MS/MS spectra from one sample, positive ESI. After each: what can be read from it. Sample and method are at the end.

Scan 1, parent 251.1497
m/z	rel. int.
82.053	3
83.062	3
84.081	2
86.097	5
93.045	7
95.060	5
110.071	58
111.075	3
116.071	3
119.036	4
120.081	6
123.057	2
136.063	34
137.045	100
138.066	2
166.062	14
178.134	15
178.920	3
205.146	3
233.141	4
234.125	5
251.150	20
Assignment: Ion formula probably C12H19N4O2+. Eluted at 32 s.

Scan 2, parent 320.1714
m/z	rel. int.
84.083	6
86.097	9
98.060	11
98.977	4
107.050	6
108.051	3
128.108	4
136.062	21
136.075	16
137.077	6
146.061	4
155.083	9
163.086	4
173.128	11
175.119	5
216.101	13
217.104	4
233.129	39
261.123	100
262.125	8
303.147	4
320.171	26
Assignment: [M+H]+ of C15H21N5O3; a weak lead is N=C(N)NCCCC1NC(=O)C(Cc2ccc(O)cc2)NC1=O or something close to it. Eluted at 33 s.
Candidates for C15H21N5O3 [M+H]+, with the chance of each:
  66% N=C(N)NCCCC1NC(=O)C(Cc2ccc(O)cc2)NC1=O
  34% other

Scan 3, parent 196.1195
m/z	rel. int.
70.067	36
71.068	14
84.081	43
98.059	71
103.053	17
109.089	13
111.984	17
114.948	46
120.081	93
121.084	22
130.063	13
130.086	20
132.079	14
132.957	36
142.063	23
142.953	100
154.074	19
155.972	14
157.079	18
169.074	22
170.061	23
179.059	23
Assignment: Mass differences fit C3H6 to 154.074. Fragments with one fitting formula: 130.086 C6H12NO2+, 120.081 C8H10N+. Eluted at 42 s.

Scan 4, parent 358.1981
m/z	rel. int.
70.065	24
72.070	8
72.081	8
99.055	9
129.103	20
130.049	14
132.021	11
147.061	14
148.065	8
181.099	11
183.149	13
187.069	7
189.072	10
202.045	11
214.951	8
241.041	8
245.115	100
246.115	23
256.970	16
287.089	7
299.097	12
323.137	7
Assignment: C16H28N3O6+; most likely C16H27N3O6 as [M+H]+. No structure assigned. This scan alone may not settle the call. Eluted at 69 s.
Candidates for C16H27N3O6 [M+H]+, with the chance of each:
  22% Ile-Pro-Glu, CCC(C)C(N)C(=O)N1CCCC1C(=O)NC(CCC(=O)O)C(=O)O
  8% Leu-Pro-Glu, CC(C)CC(N)C(=O)N1CCCC1C(=O)NC(CCC(=O)O)C(=O)O
  6% Ile-Glu-Pro, CCC(C)C(N)C(=O)NC(CCC(=O)O)C(=O)N1CCCC1C(=O)O
  64% other

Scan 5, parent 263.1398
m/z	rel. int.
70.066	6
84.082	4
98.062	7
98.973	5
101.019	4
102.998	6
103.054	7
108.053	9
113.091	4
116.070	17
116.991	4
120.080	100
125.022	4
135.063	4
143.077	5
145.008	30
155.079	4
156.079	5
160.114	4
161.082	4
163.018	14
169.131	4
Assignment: Fragments with one fitting formula: 120.080 C8H10N+, 116.070 C5H10NO2+, 103.054 C8H7+, 70.066 C4H8N+. Eluted at 114 s.

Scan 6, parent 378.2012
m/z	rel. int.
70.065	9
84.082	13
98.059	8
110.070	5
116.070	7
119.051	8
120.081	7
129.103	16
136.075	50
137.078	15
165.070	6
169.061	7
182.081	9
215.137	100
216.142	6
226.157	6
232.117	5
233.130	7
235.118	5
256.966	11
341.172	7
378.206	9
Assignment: C19H28N3O5+; most likely C19H27N3O5 as [M+H]+. No structure assigned. Eluted at 136 s.
Candidates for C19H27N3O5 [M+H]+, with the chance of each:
  34% Tyr-Pro-Val, CC(C)C(NC(=O)C1CCCN1C(=O)C(N)Cc1ccc(O)cc1)C(=O)O
  17% Tyr-Val-Pro, CC(C)C(NC(=O)C(N)Cc1ccc(O)cc1)C(=O)N1CCCC1C(=O)O
  49% other

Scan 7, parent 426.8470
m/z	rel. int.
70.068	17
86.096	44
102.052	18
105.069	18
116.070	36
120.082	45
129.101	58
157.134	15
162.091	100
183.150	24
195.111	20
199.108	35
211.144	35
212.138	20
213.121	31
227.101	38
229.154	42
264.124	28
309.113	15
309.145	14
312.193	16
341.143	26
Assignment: Fragments with one fitting formula: 157.134 C8H17N2O+, 116.070 C5H10NO2+, 105.069 C8H9+, 86.096 C5H12N+. Eluted at 149 s.

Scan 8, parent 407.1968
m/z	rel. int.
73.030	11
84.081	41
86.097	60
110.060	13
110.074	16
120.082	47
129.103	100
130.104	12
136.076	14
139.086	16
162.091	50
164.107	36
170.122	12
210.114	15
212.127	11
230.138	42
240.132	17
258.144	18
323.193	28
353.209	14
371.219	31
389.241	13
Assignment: Mass differences fit HCl to 371.219. Fragments with one fitting formula: 164.107 C10H14NO+, 136.076 C8H10NO+, 129.103 C6H13N2O+, 84.081 C5H10N+. Eluted at 168 s.

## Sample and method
Sample origin: Pseudomonas aeruginosa
Instrument: impact
Study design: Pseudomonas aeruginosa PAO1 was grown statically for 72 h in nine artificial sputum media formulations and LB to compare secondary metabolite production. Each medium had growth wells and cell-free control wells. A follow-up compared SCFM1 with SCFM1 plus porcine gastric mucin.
Setting: static 24-well plate, 37 C
Porcine gastric mucin % w/v: 1
Time: 72 h
Strain: PAO1
Medium: Cordwell artificial sputum medium
Project: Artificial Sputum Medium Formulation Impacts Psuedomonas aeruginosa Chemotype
Tags: artificial sputum medium, ASM, Biofilm
